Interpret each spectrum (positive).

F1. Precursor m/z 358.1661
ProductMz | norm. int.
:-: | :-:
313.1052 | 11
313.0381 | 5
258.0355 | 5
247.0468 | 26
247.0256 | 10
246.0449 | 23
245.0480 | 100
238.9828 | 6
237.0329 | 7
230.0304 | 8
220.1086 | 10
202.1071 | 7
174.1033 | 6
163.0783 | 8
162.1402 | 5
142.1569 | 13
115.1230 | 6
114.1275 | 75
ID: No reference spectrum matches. No formula scored well. Low-mass fragments fit 115.1230 C6H15N2+, 114.1275 C7H16N+. RT = 3.0 min

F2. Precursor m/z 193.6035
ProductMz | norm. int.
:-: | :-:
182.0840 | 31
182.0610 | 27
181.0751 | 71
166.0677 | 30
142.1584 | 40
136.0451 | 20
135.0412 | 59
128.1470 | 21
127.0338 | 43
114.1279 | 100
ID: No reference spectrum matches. No formula scored well. RT = 3.2 min

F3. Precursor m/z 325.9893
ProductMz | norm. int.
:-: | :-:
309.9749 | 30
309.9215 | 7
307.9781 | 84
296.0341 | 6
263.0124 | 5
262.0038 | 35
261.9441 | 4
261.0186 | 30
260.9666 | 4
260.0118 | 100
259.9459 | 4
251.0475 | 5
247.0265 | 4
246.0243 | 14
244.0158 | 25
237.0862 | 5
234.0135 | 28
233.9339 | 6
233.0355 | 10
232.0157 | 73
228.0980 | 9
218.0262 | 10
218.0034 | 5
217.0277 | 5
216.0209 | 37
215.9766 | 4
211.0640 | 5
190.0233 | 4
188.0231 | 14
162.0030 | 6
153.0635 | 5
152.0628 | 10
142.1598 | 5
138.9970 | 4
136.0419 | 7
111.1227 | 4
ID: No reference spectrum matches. No formula scored well. Mass differences fit H2O to 307.9781, HPO3 to 246.0243. RT = 3.2 min

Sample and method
Source given for the study: animalia
Mass spectrometer: maXis
Preparation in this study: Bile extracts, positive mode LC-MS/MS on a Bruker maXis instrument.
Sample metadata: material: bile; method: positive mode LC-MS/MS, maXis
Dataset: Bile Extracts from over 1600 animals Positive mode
Tags: Bile Acids, Animals, Bile Salts
